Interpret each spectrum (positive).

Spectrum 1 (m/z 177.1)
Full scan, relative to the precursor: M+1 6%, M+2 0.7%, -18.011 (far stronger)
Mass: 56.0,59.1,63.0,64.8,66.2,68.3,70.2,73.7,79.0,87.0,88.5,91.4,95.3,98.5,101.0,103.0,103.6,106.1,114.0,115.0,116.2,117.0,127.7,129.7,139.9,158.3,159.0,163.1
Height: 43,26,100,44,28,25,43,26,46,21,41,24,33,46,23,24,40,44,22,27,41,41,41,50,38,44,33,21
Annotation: Ion formula probably C10H9O3+. The call may need more than this one scan. Eluted at 15.4 min. Energy setting: 15.

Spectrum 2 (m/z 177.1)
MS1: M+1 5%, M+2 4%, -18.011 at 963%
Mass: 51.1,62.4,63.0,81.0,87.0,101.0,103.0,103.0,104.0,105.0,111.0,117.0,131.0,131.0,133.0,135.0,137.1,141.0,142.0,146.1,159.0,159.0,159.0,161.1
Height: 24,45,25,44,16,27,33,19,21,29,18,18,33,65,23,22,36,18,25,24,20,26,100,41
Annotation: Ion formula probably C10H9O3+. The call may need more than this one scan. Eluted at 15.8 min. Energy setting: 15.

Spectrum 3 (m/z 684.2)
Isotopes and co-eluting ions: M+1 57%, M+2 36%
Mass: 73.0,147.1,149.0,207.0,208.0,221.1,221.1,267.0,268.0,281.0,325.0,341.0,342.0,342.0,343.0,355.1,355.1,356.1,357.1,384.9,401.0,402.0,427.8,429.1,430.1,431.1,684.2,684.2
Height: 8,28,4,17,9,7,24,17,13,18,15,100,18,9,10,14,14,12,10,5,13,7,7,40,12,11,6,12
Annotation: Reads as siloxane background ion. A better scan would help confirm this. Eluted at 18.0 min. Energy setting: 15.

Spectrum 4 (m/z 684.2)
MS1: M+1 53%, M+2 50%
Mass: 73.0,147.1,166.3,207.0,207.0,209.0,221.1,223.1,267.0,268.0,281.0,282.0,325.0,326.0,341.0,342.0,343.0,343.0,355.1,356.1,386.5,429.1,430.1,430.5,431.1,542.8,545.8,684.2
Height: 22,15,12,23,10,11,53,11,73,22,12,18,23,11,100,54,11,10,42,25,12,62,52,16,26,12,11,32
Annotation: Reads as siloxane background ion. A better scan would help confirm this. Eluted at 17.0 min. Energy setting: 15.

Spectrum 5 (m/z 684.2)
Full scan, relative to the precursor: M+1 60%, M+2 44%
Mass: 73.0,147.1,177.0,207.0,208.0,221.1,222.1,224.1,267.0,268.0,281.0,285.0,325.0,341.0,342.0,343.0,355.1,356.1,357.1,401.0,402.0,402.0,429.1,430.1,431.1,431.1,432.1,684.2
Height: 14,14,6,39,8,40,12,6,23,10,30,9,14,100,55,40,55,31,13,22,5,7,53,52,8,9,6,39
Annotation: Reads as siloxane background ion. A better scan would help confirm this. Eluted at 18.2 min. Energy setting: 15.

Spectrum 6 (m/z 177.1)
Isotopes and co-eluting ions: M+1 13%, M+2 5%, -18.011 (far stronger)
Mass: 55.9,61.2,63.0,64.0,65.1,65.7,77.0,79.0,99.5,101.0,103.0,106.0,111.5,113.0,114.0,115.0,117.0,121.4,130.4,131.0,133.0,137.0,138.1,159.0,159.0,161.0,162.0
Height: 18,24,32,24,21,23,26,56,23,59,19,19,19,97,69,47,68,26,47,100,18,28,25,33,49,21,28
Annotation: Ion formula probably C10H9O3+. The call may need more than this one scan. Eluted at 14.9 min. Energy setting: 15.

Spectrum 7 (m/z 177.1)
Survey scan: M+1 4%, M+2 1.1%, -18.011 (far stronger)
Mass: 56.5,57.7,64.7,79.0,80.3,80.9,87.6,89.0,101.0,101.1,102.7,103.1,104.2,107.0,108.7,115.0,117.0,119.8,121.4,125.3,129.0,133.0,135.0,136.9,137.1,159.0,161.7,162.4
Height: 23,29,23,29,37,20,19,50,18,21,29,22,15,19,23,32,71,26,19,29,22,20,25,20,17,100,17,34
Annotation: Ion formula probably C10H9O3+. The call may need more than this one scan. Eluted at 14.7 min. Energy setting: 15.

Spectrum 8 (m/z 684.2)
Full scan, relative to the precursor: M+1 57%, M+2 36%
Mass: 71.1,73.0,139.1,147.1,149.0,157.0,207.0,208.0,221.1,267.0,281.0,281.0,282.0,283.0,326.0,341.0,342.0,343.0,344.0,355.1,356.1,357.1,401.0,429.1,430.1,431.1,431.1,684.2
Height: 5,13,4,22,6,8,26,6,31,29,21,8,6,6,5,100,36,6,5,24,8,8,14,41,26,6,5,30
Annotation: Reads as siloxane background ion. A better scan would help confirm this. Eluted at 18.0 min. Energy setting: 15.

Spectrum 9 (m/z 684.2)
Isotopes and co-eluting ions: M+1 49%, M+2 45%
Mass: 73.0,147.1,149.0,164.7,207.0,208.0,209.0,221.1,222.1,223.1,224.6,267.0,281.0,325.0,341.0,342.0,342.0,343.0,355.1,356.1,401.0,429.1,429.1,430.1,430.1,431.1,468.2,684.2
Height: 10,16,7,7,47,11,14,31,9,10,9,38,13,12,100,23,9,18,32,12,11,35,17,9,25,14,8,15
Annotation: Reads as siloxane background ion. A better scan would help confirm this. Eluted at 17.1 min. Energy setting: 15.

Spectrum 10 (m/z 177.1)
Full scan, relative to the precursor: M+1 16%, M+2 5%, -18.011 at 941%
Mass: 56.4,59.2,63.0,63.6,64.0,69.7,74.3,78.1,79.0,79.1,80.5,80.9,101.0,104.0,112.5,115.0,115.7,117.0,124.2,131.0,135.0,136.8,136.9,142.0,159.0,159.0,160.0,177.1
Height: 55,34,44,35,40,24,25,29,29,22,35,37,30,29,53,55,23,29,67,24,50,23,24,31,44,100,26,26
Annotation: Ion formula probably C10H9O3+. The call may need more than this one scan. Eluted at 15.6 min. Energy setting: 15.

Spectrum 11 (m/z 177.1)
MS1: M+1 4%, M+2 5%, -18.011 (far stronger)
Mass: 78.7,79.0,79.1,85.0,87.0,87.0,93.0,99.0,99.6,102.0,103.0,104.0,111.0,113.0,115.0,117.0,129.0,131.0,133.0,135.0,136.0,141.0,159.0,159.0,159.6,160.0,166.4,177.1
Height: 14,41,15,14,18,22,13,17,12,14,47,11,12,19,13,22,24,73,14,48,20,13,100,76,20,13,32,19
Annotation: Ion formula probably C10H9O3+. The call may need more than this one scan. Eluted at 14.5 min. Energy setting: 15.

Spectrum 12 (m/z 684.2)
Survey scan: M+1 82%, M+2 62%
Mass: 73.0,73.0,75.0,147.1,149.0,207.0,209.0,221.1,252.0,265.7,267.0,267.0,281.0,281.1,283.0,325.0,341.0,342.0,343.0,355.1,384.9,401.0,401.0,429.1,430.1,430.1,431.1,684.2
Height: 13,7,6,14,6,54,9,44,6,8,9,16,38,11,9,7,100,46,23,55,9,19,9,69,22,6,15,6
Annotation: Reads as siloxane background ion. A better scan would help confirm this. Eluted at 16.8 min. Energy setting: 15.

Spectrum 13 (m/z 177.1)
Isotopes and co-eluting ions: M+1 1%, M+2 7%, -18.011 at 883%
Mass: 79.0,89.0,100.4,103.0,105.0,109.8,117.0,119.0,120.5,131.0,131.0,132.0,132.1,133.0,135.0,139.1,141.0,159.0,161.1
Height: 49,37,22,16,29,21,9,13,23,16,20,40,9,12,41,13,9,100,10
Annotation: Ion formula probably C10H9O3+. The call may need more than this one scan. Eluted at 15.2 min. Energy setting: 15.

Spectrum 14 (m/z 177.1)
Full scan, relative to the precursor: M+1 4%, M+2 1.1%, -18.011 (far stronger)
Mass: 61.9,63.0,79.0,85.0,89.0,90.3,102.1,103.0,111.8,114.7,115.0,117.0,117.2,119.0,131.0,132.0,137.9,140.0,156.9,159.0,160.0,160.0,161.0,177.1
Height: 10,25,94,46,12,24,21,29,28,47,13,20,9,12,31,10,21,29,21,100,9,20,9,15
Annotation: Ion formula probably C10H9O3+. The call may need more than this one scan. Eluted at 14.7 min. Energy setting: 15.

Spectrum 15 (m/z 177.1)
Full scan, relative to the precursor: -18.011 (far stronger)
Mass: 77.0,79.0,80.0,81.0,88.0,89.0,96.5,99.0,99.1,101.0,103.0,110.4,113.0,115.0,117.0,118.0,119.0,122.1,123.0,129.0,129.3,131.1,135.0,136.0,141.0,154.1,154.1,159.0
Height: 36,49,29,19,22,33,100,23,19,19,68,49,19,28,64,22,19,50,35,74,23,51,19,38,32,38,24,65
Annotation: Ion formula probably C10H9O3+. The call may need more than this one scan. Eluted at 15.0 min. Energy setting: 15.

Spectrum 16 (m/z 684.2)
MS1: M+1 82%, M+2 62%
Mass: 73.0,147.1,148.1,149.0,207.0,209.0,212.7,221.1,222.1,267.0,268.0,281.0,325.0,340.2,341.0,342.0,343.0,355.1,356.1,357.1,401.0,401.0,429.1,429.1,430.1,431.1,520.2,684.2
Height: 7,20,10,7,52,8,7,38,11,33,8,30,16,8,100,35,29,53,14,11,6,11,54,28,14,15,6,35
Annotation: Reads as siloxane background ion. A better scan would help confirm this. Eluted at 16.8 min. Energy setting: 15.

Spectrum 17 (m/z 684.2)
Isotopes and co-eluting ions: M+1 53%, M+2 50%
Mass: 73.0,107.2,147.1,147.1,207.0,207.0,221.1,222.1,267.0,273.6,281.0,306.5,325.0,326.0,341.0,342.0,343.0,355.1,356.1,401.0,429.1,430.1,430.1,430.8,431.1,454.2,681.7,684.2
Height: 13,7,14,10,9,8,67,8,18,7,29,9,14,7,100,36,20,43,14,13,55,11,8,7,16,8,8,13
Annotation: Reads as siloxane background ion. A better scan would help confirm this. Eluted at 17.0 min. Energy setting: 15.

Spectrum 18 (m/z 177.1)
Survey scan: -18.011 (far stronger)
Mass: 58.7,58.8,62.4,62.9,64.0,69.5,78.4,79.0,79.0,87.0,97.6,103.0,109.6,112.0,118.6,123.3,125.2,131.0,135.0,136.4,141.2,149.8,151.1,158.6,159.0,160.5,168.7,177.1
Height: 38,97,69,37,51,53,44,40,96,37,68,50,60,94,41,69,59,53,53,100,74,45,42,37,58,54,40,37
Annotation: Ion formula probably C10H9O3+. The call may need more than this one scan. Eluted at 15.0 min. Energy setting: 15.

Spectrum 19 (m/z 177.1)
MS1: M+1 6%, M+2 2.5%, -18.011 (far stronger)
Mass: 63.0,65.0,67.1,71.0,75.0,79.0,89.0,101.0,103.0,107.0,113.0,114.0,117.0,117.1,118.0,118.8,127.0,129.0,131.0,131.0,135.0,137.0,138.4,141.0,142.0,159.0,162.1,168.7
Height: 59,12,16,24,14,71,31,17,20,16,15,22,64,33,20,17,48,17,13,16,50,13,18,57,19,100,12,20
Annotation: Ion formula probably C10H9O3+. The call may need more than this one scan. Eluted at 14.3 min. Energy setting: 15.

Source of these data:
Instrument: Waters SYNAPT G2-S
